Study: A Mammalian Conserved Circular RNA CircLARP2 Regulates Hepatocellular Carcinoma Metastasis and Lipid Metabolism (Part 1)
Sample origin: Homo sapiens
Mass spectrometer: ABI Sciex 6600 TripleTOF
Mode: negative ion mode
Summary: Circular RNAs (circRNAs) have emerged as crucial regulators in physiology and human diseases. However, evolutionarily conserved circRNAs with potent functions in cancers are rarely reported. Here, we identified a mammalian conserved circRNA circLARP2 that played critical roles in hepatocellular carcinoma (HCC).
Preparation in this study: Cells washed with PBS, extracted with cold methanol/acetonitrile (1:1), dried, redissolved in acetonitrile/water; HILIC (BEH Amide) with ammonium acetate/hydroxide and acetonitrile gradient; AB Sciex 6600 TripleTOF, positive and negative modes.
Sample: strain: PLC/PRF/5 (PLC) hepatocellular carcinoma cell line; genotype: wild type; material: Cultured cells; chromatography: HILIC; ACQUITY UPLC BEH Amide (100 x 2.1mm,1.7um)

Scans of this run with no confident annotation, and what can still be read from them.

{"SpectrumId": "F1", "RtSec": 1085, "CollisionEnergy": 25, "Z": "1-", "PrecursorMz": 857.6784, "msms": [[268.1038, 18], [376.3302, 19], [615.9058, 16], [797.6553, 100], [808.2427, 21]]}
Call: Likely the lipid SM 41:2;O2 (C46H91N2O6P, [M+CH3COO]-).
Fragment ions: 797.6553: C46H90N2O6P- loss of C2H4O2

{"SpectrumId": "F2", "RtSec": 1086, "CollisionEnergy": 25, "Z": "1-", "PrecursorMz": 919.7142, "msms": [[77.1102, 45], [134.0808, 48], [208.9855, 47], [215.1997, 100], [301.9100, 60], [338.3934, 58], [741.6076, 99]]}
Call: Ion formula probably C50H100N2O10P-. Another ion of the same compound would help confirm this.

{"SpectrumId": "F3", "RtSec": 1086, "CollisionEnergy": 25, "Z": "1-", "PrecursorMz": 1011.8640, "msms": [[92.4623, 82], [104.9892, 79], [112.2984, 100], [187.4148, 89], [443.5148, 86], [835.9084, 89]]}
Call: Ion formula probably C64H115O8-. A better scan would help confirm this. Some main peaks are unassigned, so the spectrum may be mixed.

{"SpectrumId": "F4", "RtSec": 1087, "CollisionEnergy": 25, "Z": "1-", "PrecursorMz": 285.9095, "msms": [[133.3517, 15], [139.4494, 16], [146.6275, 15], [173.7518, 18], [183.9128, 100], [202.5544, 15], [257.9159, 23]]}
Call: Likely inorganic or metal-containing ion. A better scan would help confirm this.

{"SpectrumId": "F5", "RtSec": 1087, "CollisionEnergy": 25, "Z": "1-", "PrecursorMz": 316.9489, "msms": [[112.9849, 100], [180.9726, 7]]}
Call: Probably not a sample metabolite as such: salt cluster ion, C5HO6F6Na2-.

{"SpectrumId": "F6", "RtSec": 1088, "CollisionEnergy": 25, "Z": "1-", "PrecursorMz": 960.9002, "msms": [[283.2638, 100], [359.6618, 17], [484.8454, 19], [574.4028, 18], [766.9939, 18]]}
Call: Ion formula probably C61H118NO6-.

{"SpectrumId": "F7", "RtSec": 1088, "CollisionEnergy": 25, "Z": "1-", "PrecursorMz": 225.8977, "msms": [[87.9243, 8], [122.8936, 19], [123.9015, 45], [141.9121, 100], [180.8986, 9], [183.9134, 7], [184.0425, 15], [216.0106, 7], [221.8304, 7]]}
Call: Likely inorganic or metal-containing ion.

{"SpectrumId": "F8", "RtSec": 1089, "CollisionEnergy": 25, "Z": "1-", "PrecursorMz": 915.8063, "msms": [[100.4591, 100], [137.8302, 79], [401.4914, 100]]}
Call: Ion formula probably C58H107O7-. A better scan would help confirm this. Some main peaks are unassigned, so the spectrum may be mixed.

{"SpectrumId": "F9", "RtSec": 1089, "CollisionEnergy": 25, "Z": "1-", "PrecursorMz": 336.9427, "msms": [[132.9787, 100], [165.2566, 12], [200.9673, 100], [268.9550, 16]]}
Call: Likely inorganic or metal-containing ion.

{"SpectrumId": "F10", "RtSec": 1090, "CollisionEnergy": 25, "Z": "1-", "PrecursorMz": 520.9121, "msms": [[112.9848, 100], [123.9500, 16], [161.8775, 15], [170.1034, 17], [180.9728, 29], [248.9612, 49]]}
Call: Likely inorganic or metal-containing ion.

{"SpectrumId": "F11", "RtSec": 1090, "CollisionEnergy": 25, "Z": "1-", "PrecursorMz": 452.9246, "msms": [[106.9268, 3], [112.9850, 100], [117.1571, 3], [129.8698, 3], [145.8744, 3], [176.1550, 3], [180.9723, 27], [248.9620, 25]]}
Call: Likely inorganic or metal-containing ion.

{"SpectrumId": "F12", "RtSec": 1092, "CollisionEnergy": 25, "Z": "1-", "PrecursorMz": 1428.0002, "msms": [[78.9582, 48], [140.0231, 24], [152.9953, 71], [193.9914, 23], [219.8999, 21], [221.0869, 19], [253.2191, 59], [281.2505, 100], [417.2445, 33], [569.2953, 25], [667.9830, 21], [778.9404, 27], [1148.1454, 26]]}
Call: Ion formula probably C79H145O17P2-. A better scan would help confirm this.

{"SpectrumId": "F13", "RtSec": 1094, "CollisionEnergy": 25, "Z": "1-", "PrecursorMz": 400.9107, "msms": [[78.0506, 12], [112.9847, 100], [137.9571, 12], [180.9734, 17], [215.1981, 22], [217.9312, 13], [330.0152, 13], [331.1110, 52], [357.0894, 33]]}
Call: Likely inorganic or metal-containing ion.

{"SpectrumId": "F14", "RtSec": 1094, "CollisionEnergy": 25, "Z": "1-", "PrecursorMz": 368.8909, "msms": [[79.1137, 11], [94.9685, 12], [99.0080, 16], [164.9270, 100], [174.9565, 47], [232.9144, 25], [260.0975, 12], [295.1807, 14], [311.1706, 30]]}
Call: Likely inorganic or metal-containing ion. The spectrum may be mixed.

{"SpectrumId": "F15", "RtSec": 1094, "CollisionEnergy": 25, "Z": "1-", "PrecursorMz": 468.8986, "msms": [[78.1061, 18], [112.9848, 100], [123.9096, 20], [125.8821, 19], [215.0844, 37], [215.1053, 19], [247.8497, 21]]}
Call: Likely inorganic or metal-containing ion.

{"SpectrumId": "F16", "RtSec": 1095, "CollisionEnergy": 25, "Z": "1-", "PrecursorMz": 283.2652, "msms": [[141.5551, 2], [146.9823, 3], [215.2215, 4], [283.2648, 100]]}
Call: Ion formula C18H35O2-; adduct and structure open. A better scan would help confirm this.

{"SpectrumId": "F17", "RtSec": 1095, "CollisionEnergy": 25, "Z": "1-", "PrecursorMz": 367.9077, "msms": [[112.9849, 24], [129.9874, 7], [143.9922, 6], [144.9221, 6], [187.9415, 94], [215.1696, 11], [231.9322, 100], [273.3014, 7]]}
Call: Likely inorganic or metal-containing ion.

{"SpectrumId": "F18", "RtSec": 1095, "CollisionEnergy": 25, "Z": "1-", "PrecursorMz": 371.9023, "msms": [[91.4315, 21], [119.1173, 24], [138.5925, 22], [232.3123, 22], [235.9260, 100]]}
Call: Likely inorganic or metal-containing ion. A better scan would help confirm this.

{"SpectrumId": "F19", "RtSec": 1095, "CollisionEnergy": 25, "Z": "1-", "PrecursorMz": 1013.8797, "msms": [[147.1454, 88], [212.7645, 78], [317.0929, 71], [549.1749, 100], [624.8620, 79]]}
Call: Ion formula probably C64H117O8-. A better scan would help confirm this. Some main peaks are unassigned, so the spectrum may be mixed.
